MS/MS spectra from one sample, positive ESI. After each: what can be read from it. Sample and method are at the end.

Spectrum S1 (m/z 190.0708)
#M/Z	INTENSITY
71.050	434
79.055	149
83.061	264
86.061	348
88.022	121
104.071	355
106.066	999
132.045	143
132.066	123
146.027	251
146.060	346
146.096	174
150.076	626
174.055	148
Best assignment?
Ion formula C7H12NO5+; adduct and structure open. This scan alone may not settle the call. tR 225 s.

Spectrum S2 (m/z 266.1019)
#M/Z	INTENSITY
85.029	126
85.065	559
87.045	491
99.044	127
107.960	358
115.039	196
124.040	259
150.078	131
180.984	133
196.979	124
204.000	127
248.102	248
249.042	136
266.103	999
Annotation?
Fragments with one fitting formula: 150.078 C6H8N5+, 124.040 C6H6NO2+, 115.039 C5H7O3+, 99.044 C5H7O2+, 87.045 C4H7O2+, 85.065 C5H9O+. No confident formula. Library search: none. tR 202 s.

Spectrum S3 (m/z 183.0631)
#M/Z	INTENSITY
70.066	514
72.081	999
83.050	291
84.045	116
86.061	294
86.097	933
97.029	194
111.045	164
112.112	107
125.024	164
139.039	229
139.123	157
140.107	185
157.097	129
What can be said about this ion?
Fragments with one fitting formula: 139.039 C7H7O3+, 125.024 C6H5O3+, 111.045 C6H7O2+, 83.050 C5H7O+. No confident formula. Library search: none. tR 210 s.

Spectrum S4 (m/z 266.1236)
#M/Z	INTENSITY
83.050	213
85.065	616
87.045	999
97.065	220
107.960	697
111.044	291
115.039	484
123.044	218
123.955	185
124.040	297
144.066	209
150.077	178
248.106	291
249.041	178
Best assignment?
Ion formula probably C10H20NO7+. This ion alone may not settle the call. tR 208 s.
Assigned peaks: 83.050: C5H7O+; 85.065: C5H9O+; 87.045: C4H7O2+; 97.065: C6H9O+; 111.044: C6H7O2+; 115.039: C5H7O3+; 123.044: C7H7O2+; 124.040: C6H6NO2+; 144.066: C6H10NO3+; 150.077: C5H12NO4+

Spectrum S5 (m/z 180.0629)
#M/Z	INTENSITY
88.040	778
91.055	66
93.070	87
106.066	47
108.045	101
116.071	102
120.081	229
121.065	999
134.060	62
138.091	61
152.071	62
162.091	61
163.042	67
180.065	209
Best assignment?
Ion formula C7H11NNaO3+; adduct and structure open. This ion alone may not settle the call. tR 209 s.

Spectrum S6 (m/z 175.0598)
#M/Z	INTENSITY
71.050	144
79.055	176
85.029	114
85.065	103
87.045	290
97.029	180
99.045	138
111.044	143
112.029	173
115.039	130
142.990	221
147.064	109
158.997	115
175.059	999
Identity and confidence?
Precursor loses C2H4O2 to 115.039, CH2O2 + H2O to 111.044. Fragments with one fitting formula: 115.039 C5H7O3+, 111.044 C6H7O2+, 99.045 C5H7O2+, 97.029 C5H5O2+, 87.045 C4H7O2+, 85.065 C5H9O+. No confident formula. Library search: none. tR 228 s.

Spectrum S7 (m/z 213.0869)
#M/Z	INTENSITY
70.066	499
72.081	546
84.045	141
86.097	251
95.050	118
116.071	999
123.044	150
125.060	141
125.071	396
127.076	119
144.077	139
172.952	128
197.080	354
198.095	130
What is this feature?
Likely formula C9H12N2O4 ([M+H]+, ion C9H13N2O4+). Class: Carboxylic acids and derivatives. tR 227 s.
Assigned peaks: 70.066: C4H8N+; 72.081: C4H10N+; 84.045: C4H6NO+; 95.050: C6H7O+; 116.071: C5H10NO2+; 123.044: C7H7O2+; 125.060: C7H9O2+; 125.071: C6H9N2O+; 127.076: C7H11O2+

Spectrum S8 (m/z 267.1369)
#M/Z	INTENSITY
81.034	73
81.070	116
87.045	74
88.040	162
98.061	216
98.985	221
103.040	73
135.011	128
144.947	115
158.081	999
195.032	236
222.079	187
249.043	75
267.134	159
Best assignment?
Precursor loses C2H7N to 222.079. Fragments with one fitting formula: 103.040 C4H7O3+, 88.040 C3H6NO2+, 87.045 C4H7O2+, 81.070 C6H9+, 81.034 C5H5O+. Ranked ion formulas (unconfirmed): C10H23N2O4S+, score 0.17. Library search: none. tR 207 s.

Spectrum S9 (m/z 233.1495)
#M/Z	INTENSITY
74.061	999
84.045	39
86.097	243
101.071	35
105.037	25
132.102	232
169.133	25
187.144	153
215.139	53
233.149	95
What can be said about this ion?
Likely formula C10H20N2O4 ([M+H]+, ion C10H21N2O4+). Class: Carboxylic acids and derivatives. tR 208 s.
Assigned peaks: 74.061: C3H8NO+; 86.097: C5H12N+; 132.102: C6H14NO2+; 187.144: C9H19N2O2+; 215.139: C10H19N2O3+; 233.149: precursor
Candidates for C10H20N2O4 [M+H]+, with the chance of each: Threonylleucine, CC(C)CC(NC(=O)C(N)C(C)O)C(=O)O (0.30); Thr-Ile, CCC(C)C(NC(=O)C(N)C(C)O)C(=O)O (0.10); other (0.60)

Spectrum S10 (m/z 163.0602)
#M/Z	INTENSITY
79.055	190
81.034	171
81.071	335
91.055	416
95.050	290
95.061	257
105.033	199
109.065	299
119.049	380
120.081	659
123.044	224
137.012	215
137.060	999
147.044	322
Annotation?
Fragments with one fitting formula: 109.065 C7H9O+, 95.061 C5H7N2+, 95.050 C6H7O+, 79.055 C6H7+. No confident formula. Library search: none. tR 226 s.

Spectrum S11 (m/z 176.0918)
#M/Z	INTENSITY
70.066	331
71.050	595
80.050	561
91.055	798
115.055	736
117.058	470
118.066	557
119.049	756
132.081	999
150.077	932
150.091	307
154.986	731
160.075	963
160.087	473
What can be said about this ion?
Ion formula probably C7H14NO4+. Some main peaks are unassigned, so the spectrum may be mixed. tR 202 s.

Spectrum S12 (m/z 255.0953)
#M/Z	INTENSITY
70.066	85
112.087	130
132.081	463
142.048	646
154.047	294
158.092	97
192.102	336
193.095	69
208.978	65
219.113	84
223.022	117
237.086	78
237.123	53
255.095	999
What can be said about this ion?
Ion formula probably C9H16N2NaO5+. This ion alone may not settle the call. tR 205 s.
Assigned peaks: 70.066: C4H8N+; 132.081: C9H10N+; 142.048: C4H9NNaO3+; 154.047: C5H9NNaO3+; 193.095: C8H14N2NaO2+; 237.086: C9H14N2NaO4+; 255.095: precursor

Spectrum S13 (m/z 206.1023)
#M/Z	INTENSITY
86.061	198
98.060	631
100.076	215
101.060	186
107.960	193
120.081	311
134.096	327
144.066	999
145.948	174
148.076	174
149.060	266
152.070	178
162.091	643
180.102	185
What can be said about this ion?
Likely formula C8H15NO5 ([M+H]+, ion C8H16NO5+). tR 201 s.

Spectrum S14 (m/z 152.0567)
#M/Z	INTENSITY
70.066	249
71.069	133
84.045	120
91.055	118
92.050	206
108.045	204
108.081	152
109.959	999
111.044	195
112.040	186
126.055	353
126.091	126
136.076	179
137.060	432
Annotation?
Ion formula probably C5H6N5O+. This scan alone may not settle the call. Some main peaks are unassigned, so the spectrum may be mixed. tR 229 s.

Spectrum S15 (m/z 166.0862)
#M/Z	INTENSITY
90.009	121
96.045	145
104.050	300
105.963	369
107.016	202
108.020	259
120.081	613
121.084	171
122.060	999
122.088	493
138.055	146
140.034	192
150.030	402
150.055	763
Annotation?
Likely formula C9H11NO2 ([M+H]+, ion C9H12NO2+). tR 218 s.
Assigned peaks: 96.045: C5H6NO+; 104.050: C7H6N+; 108.020: C6H4O2+•; 120.081: C8H10N+; 122.060: C7H8NO+; 138.055: C7H8NO2+; 150.055: C8H8NO2+

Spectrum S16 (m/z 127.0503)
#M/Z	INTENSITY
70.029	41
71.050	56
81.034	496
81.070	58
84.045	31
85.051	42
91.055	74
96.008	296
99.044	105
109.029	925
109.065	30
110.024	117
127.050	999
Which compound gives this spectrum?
Likely formula C5H6N2O2 ([M+H]+, ion C5H7N2O2+). tR 198 s.

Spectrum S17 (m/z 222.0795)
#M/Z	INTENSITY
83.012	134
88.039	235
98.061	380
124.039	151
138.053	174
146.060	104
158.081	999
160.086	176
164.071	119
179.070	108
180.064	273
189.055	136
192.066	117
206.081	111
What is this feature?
Likely formula C8H15NO4S ([M+H]+, ion C8H16NO4S+). Class: Carboxylic acids and derivatives. This scan alone may not settle the call. tR 203 s.
Assigned peaks: 83.012: C4H3O2+; 88.039: C3H6NO2+; 98.061: C5H8NO+; 124.039: C6H6NO2+; 158.081: C7H12NO3+

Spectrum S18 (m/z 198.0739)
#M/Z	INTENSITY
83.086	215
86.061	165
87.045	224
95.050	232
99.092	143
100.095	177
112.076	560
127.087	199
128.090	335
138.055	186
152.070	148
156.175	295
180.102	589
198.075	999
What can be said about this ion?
Ion formula C7H13NNaO4+; adduct and structure open. This ion alone may not settle the call. tR 199 s.

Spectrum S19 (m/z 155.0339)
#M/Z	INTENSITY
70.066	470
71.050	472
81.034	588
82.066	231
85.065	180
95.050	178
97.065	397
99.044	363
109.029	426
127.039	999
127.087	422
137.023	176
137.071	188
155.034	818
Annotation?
Precursor loses H2O to 137.023, CO to 127.039, CH2O2 to 109.029, C2H2O3 to 81.034. Fragments with one fitting formula: 137.023 C7H5O3+, 127.039 C6H7O3+, 109.029 C6H5O2+, 99.044 C5H7O2+, 95.050 C6H7O+, 81.034 C5H5O+, 71.050 C4H7O+. No confident formula. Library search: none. tR 206 s.

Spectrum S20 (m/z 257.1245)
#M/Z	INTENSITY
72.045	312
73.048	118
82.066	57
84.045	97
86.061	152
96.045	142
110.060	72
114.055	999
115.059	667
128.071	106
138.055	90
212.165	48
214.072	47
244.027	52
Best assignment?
Ion formula probably C10H17N4O4+. tR 217 s.
Assigned peaks: 72.045: C3H6NO+; 82.066: C5H8N+; 84.045: C4H6NO+; 86.061: C4H8NO+; 96.045: C5H6NO+; 110.060: C6H8NO+; 114.055: C5H8NO2+; 128.071: C6H10NO2+; 138.055: C7H8NO2+

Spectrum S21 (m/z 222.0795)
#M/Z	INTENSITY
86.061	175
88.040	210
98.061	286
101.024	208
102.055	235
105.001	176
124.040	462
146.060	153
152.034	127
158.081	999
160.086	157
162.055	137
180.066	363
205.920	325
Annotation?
Ion formula probably C8H16NO4S+. Class: Carboxylic acids and derivatives. tR 225 s.
Assigned peaks: 86.061: C4H8NO+; 88.040: C3H6NO2+; 98.061: C5H8NO+; 101.024: C4H5O3+; 102.055: C4H8NO2+; 105.001: C3H5O2S+; 124.040: C6H6NO2+; 158.081: C7H12NO3+

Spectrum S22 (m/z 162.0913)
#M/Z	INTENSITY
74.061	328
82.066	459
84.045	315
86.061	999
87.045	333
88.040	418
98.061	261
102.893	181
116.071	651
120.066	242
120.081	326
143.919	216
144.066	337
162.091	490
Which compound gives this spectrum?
Likely formula C10H11NO ([M+H]+, ion C10H12NO+). tR 210 s.
Assigned peaks: 74.061: C3H8NO+; 82.066: C5H8N+; 84.045: C4H6NO+; 86.061: C4H8NO+; 98.061: C5H8NO+; 120.081: C8H10N+; 162.091: precursor

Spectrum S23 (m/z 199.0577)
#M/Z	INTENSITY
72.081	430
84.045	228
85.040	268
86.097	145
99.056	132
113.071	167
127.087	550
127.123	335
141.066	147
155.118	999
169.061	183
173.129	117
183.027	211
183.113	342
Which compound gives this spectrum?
Fragments with one fitting formula: 169.061 C7H9N2O3+, 141.066 C6H9N2O2+. No confident formula. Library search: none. tR 218 s.

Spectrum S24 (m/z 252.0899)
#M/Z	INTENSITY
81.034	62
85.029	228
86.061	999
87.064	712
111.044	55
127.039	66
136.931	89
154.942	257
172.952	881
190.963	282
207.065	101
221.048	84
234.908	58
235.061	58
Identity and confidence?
Fragments with one fitting formula: 86.061 C4H8NO+, 85.029 C4H5O2+, 81.034 C5H5O+. No confident formula. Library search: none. tR 222 s.

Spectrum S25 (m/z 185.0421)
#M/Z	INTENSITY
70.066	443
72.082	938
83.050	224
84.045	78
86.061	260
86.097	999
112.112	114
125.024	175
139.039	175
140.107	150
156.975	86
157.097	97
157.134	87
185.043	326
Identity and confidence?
No confident formula. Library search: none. tR 222 s.

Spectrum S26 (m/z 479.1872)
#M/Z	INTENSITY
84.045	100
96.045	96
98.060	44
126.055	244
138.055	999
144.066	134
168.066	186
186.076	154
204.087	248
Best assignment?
Likely (NAG)(NAM)-None, CC(=O)NC1C(OC2C(CO)OC(O)C(NC(C)=O)C2OC(C)C(=O)O)OC(CO)C(O)C1O or a close isomer (C19H32N2O13, [M+H-H2O]+). Class: Organooxygen compounds. tR 220 s.
Assigned peaks: 84.045: C4H6NO+; 96.045: C5H6NO+; 98.060: C5H8NO+; 126.055: C6H8NO2+; 138.055: C7H8NO2+; 144.066: C6H10NO3+; 168.066: C8H10NO3+; 186.076: C8H12NO4+; 204.087: C8H14NO5+
Candidates, with the chance of each: (NAG)(NAM)-None, CC(=O)NC1C(OC2C(CO)OC(O)C(NC(C)=O)C2OC(C)C(=O)O)OC(CO)C(O)C1O as [M+H-H2O]+ (0.26); (NAG)(anNAM)-None, CC(=O)NC1C(OC2C3COC(O3)C(NC(C)=O)C2OC(C)C(=O)O)OC(CO)C(O)C1O as [M+H]+ (0.07); beta-MurNAc-(1->4)-GlcpNAc, CC(=O)NC1C(O)OC(CO)C(OC2OC(CO)C(O)C(OC(C)C(=O)O)C2NC(C)=O)C1O as [M+H-H2O]+ (0.07); CC(=O)NC1C(OC(=O)C(C)OC2C(O)C(CO)OC(O)C2NC(C)=O)OC(CO)C(O)C1O as [M+H-H2O]+ (0.03); other (0.57)

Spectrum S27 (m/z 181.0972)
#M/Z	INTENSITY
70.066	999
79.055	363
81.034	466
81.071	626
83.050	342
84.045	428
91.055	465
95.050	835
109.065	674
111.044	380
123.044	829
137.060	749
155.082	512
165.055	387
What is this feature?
Ion formula probably C9H13N2O2+. tR 230 s.
Assigned peaks: 70.066: C4H8N+; 79.055: C6H7+; 81.034: C5H5O+; 81.071: C6H9+; 83.050: C5H7O+; 84.045: C4H6NO+; 91.055: C7H7+; 95.050: C6H7O+; 109.065: C7H9O+; 111.044: C6H7O2+; 123.044: C7H7O2+; 137.060: C8H9O2+; 155.082: C7H11N2O2+

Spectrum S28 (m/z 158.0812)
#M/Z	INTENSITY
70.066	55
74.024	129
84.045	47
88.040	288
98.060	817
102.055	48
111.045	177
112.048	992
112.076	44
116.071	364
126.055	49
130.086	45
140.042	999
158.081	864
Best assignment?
Ion formula C7H12NO3+; adduct and structure open. tR 223 s.

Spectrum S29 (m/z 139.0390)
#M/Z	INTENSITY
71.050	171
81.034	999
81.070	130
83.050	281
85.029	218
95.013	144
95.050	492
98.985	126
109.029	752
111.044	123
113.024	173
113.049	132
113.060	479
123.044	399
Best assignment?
Precursor loses CO to 111.044, CH2O to 109.029, CO2 to 95.050. Fragments with one fitting formula: 123.044 C7H7O2+, 113.024 C5H5O3+, 111.044 C6H7O2+, 109.029 C6H5O2+, 95.050 C6H7O+, 95.013 C5H3O2+, 85.029 C4H5O2+, 83.050 C5H7O+, 81.034 C5H5O+. No confident formula. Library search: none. tR 218 s.

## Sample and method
Organism listed for the study: Streptomyces
Mass spectrometer: Q Exactive
Study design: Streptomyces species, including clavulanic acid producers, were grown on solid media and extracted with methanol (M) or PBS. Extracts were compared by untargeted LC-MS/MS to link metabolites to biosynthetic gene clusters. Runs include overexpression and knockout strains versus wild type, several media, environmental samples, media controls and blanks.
Run details: extract: methanol; genotype: wild type
Project: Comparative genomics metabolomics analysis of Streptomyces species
